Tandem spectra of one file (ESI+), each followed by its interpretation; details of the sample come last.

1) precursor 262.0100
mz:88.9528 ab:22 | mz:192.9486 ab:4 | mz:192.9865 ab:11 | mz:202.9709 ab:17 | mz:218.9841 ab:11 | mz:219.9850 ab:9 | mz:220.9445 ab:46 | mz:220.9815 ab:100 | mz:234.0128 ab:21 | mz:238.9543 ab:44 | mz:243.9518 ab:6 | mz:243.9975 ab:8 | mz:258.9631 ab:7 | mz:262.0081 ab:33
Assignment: Likely inorganic or metal-containing ion. Confidence 0.80. Eluted at 0.6 min.

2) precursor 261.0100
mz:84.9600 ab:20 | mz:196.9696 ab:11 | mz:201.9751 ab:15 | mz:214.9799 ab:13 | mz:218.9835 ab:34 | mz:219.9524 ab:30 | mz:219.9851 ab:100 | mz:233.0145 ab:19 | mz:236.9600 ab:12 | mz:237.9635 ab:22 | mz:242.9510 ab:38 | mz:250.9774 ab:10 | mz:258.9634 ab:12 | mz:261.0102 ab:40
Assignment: Likely inorganic or metal-containing ion. Confidence 0.80. Eluted at 0.6 min.

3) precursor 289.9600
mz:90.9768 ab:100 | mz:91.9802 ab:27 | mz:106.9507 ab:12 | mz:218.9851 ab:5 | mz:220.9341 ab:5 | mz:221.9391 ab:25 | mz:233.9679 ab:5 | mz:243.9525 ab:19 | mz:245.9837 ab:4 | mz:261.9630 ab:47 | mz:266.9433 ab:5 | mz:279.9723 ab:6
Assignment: Likely inorganic or metal-containing ion. Confidence 0.65. Eluted at 0.6 min.

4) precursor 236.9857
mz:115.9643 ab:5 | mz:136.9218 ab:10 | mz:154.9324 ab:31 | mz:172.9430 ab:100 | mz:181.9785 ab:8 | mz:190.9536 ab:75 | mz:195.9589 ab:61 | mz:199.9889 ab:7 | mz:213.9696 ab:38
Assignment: Likely inorganic or metal-containing ion. Confidence 0.80. Eluted at 0.7 min.

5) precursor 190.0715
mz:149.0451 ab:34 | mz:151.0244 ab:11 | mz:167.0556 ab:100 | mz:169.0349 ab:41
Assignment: Likely siloxane background ion. Confidence 0.95. Eluted at 4.7 min.

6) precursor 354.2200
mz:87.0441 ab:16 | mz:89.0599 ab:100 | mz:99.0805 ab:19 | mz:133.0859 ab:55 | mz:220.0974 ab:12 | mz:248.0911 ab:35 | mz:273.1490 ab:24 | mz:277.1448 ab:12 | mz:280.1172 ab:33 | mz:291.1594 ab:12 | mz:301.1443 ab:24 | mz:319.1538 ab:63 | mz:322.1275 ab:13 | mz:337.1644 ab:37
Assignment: Fragments with one fitting formula: 133.0859 C6H13O3+, 99.0805 C6H11O+, 89.0599 C4H9O2+, 87.0441 C4H7O2+. Commonly read as 133.0859 (polyethylene glycol unit), 89.0599 (polyethylene glycol unit), though other structures fit. Eluted at 5.7 min.

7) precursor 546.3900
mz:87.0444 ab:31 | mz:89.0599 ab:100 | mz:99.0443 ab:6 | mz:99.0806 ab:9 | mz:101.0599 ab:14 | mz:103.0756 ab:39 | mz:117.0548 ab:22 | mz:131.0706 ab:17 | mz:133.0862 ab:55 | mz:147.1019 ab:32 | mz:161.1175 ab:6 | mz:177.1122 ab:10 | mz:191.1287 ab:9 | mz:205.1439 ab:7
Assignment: Fragments with one fitting formula: 161.1175 C8H17O3+, 147.1019 C7H15O3+, 133.0862 C6H13O3+, 131.0706 C6H11O3+, 117.0548 C5H9O3+, 103.0756 C5H11O2+, 101.0599 C5H9O2+, 99.0806 C6H11O+, 99.0443 C5H7O2+, 89.0599 C4H9O2+, 87.0444 C4H7O2+. Commonly read as 133.0862 (polyethylene glycol unit), 89.0599 (polyethylene glycol unit), though other structures fit. Eluted at 6.1 min.

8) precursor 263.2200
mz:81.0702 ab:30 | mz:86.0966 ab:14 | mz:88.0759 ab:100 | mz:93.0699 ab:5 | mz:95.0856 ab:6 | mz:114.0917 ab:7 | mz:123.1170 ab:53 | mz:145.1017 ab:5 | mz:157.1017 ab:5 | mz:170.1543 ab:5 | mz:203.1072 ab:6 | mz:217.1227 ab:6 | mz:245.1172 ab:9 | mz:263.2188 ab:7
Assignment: Fragments with one fitting formula: 86.0966 C5H12N+. Eluted at 6.2 min.

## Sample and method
Source given for the study: environmental samples
Mass spectrometer: Q Exactive
Preparation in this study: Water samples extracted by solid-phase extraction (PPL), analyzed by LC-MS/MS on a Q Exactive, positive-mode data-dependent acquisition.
Extract: solid-phase extraction (PPL)
Setting: coral reef, Moorea
Material: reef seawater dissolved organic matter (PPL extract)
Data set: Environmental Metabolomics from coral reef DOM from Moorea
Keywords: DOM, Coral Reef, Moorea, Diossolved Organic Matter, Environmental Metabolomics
